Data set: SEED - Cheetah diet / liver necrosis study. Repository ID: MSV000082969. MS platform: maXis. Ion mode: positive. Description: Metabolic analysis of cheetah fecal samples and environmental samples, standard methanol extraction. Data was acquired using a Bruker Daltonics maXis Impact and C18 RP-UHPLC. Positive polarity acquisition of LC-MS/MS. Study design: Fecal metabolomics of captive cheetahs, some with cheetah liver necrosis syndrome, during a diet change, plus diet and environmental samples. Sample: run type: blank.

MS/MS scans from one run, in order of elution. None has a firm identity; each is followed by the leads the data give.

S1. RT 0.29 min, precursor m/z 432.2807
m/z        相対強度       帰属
89.061     35.1       C4H9O2+
118.086    25.7       C5H12NO2+
123.117    15.1       C9H15+
133.066    17.6       C9H9O+
133.086    64.3       C6H13O3+
135.081    15.5       C9H11O+
159.065    42.8       C7H11O4+
177.112    27.7       C8H17O4+
216.124    100.0      C10H18NO4+
413.274    18.2
ID: Ion formula probably C18H42NO10+. (p = 0.57)

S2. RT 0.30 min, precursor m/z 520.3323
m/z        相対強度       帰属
89.060     75.9       C4H9O2+
105.071    22.0
132.102    16.2
133.086    100.0      C6H13O3+
134.090    16.1
176.108    13.9       C11H14NO+
177.113    42.8
485.359    28.6
486.365    13.9
503.310    17.8
ID: Ion formula probably C22H50NO12+. This spectrum alone may not be enough to confirm it. (p = 0.68).
Structure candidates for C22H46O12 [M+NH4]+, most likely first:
51% undecaethylene glycol, OCCOCCOCCOCCOCCOCCOCCOCCOCCOCCOCCO
49% other

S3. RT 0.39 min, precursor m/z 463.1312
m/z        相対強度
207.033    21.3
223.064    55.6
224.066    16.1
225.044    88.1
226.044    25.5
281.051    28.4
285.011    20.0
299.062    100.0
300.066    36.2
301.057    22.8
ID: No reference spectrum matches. No confident formula.

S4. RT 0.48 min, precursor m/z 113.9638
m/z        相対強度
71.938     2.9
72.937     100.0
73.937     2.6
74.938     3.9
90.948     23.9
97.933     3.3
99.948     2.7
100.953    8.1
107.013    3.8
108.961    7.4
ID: Likely inorganic or metal-containing ion. (p = 0.80)

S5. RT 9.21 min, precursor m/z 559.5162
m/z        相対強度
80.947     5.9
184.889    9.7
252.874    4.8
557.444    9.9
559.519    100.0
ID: Ion formula C34H68N2NaO2+; adduct and structure open. This ion alone may not settle the call.

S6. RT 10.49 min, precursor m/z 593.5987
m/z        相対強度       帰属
309.327    19.3       C20H41N2+
310.312    100.0      C20H40NO+
311.314    21.1
312.318    2.4
327.337    24.3       C20H43N2O+
328.341    7.7
593.595    5.7        precursor
ID: Likely CCCCCCCCCCCCCCCCCC(=O)NCCNC(=O)CCCCCCCCCCCCCCCCC or a close isomer (C38H76N2O2, [M+H]+). Class: Fatty Acyls. (p = 0.75).
Structure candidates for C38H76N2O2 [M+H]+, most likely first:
75% CCCCCCCCCCCCCCCCCC(=O)NCCNC(=O)CCCCCCCCCCCCCCCCC
25% other

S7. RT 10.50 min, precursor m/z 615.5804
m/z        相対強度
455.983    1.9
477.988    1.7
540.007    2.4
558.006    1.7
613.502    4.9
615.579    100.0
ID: Ion formula C38H76N2NaO2+; adduct and structure open. This ion alone may not settle the call.
